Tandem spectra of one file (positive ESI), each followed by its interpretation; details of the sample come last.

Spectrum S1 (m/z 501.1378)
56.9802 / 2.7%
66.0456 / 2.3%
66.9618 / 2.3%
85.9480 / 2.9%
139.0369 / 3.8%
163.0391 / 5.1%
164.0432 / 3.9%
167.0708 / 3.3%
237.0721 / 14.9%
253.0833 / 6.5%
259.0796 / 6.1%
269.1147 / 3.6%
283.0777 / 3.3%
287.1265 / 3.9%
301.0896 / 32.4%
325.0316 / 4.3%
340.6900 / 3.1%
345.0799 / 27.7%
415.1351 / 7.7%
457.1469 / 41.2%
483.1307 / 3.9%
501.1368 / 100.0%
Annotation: Mass differences fit CO2 to 457.1469. Best ion formula, uncertain: C23H26NaO11+. A better scan would help confirm this. Estimated probability 0.78. RT = 5.2 min.
Candidates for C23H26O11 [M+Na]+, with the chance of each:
  COc1cc(C2Cc3cccc(O)c3C(=O)O2)cc(OC)c1OC1OC(CO)C(O)C(O)C1O 0.08
  COc1cc(C2Cc3cccc(OC4OC(CO)C(O)C(O)C4O)c3C(=O)O2)cc(OC)c1O 0.04
  something else 0.88

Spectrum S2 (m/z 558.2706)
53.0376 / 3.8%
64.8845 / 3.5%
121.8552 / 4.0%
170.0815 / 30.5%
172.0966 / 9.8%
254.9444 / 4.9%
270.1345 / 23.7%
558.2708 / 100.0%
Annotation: Small ions: 170.0815 C8H12NO3+. Formula candidates: C30H40NO9+ (score 0.38, explains 63%). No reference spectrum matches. RT = 5.2 min

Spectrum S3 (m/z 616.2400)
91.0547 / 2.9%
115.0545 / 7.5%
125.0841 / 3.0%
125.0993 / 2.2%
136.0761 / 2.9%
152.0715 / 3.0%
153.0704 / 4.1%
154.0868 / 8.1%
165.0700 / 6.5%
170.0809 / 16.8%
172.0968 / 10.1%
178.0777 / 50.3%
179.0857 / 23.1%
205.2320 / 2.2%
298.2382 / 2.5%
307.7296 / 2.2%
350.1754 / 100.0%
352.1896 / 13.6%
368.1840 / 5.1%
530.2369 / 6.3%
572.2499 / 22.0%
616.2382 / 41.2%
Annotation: Mass differences fit CO2 to 572.2499. Small ions: 154.0868 C8H12NO2+, 115.0545 C9H7+. Formula candidates: C31H38NO12+ (score 0.37, explains 95%). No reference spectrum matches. RT = 5.3 min

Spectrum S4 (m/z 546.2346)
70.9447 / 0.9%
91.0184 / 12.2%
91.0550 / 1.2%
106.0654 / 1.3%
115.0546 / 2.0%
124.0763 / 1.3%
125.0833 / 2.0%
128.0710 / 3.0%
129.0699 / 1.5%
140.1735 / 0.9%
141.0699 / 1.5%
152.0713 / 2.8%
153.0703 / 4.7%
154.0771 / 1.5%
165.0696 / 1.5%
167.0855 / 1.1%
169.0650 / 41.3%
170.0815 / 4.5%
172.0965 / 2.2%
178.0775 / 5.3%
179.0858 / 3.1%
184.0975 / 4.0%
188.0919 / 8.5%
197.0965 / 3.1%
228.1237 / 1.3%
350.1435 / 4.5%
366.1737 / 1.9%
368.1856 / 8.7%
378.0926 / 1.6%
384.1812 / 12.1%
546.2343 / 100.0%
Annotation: Mass differences fit C6H10O5 to 384.1812. Formula candidates: C28H36NO10+ (score 0.57, explains 94%). Under C28H36NO10+: assigned ions: 384.1812 C22H26NO5+, 368.1856 C22H26NO4+, 188.0919 C8H14NO4+, 169.0650 C12H9O+. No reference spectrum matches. RT = 5.2 min

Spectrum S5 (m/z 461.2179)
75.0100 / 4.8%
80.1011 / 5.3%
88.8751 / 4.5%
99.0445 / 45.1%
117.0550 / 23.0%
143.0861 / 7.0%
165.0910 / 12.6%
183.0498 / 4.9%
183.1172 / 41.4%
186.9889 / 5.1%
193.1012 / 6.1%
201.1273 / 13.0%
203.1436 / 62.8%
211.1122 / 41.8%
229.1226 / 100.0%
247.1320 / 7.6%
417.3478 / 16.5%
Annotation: C25H33O8+; most likely C25H32O8 as [M+H]+. No structure assigned. Class: Prenol lipids. Estimated probability 0.85. RT = 5.3 min

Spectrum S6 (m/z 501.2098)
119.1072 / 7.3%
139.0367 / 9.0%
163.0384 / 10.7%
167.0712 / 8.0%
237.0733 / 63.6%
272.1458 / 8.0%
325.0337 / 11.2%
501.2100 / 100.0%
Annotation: Fragment formulas: 237.0733 C10H14NaO5+, 163.0384 C9H7O3+, 139.0367 C5H8NaO3+. Best ion formula, uncertain: C25H34NaO9+. Estimated probability 0.88. RT = 5.3 min

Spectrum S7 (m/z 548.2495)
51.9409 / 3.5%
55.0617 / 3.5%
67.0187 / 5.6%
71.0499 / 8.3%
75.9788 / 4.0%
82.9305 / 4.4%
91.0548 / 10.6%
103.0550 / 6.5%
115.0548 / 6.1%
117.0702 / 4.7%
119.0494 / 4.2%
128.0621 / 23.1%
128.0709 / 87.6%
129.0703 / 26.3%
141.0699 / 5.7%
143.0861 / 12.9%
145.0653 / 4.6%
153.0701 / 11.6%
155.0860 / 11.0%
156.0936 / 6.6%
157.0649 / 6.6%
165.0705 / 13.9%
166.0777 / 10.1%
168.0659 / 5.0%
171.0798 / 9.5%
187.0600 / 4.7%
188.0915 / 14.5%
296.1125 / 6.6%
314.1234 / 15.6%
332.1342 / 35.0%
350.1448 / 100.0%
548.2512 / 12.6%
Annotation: Formula candidates: C28H38NO10+ (score 0.71, explains 100%). Under C28H38NO10+: assigned ions: 350.1448 C14H24NO9+, 332.1342 C14H22NO8+, 314.1234 C14H20NO7+, 129.0703 C10H9+. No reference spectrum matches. RT = 5.2 min

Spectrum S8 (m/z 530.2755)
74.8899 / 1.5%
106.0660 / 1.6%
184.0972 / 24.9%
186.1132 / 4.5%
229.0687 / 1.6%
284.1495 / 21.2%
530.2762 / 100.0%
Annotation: Assigned ions: 284.1495 C14H22NO5+, 186.1132 C9H16NO3+, 184.0972 C9H14NO3+, 106.0660 C7H8N+. Best ion formula, uncertain: C29H40NO8+. Estimated probability 0.58. RT = 5.2 min

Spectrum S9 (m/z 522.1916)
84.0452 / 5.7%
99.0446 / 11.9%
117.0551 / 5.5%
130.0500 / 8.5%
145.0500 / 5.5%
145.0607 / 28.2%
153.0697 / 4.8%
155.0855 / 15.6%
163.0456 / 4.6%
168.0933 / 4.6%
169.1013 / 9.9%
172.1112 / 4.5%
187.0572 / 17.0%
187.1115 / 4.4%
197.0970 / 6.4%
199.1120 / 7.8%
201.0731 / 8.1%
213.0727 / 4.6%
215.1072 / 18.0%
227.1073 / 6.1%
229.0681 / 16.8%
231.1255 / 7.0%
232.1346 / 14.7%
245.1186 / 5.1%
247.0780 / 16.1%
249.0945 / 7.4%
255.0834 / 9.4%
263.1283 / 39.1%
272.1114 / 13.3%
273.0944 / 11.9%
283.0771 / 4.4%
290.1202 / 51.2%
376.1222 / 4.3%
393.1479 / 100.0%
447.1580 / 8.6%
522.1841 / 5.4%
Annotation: Mass differences fit C5H7NO3 to 393.1479. Fragment formulas: 393.1479 C19H25N2O5S+, 290.1202 C16H20NO2S+, 263.1283 C15H19O4+, 247.0780 C14H15O2S+, 215.1072 C14H15O2+, 145.0607 C5H9N2O3+. Best ion formula, uncertain: C24H32N3O8S+. Class: Carboxylic acids and derivatives. Estimated probability 0.59. RT = 5.3 min.
Candidates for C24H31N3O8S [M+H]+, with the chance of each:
  CCCC1(SCC(NC(=O)CCC(N)C(=O)O)C(=O)NCC(=O)O)C=CC2CC=CC3C(=O)OC1=C23 0.30
  CC(C)(C)C1C(=O)c2ccccc2C(=O)C1SCC(NC(=O)CCC(N)C(=O)O)C(=O)NCC(=O)O (in silico) 0.04
  something else 0.66

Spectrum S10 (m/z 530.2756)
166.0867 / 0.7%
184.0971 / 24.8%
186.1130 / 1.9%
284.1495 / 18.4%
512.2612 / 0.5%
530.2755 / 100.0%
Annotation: Best ion formula, uncertain: C29H40NO8+. Estimated probability 0.58. RT = 5.2 min

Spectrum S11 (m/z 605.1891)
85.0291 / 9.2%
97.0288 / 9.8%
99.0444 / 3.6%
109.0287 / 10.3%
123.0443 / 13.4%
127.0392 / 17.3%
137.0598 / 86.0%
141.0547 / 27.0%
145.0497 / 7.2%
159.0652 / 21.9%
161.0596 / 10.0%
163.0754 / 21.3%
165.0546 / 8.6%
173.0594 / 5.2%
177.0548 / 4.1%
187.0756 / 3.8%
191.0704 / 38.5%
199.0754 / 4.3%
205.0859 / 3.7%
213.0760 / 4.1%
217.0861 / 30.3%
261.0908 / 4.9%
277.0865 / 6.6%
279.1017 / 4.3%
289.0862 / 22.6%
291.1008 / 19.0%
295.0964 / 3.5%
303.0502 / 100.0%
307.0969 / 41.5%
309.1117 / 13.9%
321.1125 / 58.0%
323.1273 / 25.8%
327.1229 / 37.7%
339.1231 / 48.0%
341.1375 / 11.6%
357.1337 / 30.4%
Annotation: C29H33O14+; most likely C29H32O14 as [M+H]+. No structure assigned. Estimated probability 0.81. RT = 5.3 min

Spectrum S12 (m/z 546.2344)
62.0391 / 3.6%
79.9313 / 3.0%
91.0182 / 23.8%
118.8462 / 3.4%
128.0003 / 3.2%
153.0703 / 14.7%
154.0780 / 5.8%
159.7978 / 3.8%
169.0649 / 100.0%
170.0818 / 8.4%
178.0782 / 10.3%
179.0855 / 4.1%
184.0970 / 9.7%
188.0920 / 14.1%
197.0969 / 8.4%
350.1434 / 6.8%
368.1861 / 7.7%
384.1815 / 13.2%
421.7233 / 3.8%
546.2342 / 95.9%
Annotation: Mass differences fit C6H10O5 to 384.1815. Formula candidates: C28H36NO10+ (score 0.57, explains 81%). Under C28H36NO10+: fragments: 169.0649 C12H9O+, 153.0703 C12H9+. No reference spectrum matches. RT = 5.2 min

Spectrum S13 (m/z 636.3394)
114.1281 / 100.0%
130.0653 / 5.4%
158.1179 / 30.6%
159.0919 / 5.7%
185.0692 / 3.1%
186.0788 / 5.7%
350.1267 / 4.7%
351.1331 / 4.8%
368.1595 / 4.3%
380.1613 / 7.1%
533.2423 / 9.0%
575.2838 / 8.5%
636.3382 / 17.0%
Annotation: Fragments: 380.1613 C21H22N3O4+, 158.1179 C8H16NO2+, 114.1281 C7H16N+. Best ion formula, uncertain: C34H46N5O7+. Estimated probability 0.53. RT = 5.2 min

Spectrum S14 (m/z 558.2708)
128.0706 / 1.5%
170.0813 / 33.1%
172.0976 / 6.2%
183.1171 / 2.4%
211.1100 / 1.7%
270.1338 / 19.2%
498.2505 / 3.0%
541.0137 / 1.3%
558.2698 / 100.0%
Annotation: Formula candidates: C30H40NO9+ (score 0.59, explains 88%). Under C30H40NO9+: main product ions: 270.1338 C13H20NO5+, 170.0813 C8H12NO3+. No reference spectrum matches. RT = 5.2 min

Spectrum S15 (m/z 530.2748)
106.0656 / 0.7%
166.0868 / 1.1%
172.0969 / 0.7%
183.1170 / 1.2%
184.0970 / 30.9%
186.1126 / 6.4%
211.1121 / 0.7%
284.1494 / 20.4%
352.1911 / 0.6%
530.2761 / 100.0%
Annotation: Fragment formulas: 284.1494 C14H22NO5+, 186.1126 C9H16NO3+, 184.0970 C9H14NO3+. Best ion formula, uncertain: C29H40NO8+. Estimated probability 0.58. RT = 5.1 min

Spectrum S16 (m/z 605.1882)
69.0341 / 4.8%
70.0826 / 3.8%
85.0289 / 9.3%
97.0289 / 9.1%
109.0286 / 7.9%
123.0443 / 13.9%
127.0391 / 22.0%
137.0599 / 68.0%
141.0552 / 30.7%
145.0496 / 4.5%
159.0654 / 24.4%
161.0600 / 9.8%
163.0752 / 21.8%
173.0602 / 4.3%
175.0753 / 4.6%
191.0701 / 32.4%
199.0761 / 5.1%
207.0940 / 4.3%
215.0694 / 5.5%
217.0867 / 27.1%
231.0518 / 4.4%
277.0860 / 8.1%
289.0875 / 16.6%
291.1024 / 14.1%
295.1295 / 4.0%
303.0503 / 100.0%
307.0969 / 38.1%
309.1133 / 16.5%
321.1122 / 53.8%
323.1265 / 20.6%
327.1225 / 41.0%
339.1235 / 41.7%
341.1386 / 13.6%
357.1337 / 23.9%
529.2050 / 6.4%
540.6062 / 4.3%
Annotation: C29H33O14+; most likely C29H32O14 as [M+H]+. No structure assigned. Estimated probability 0.80. RT = 5.3 min

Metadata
Sample origin: Liatris spicata
Acquired on: Orbitrap Fusion
Setting: botanical garden, adult live plants
Material: flower
Study: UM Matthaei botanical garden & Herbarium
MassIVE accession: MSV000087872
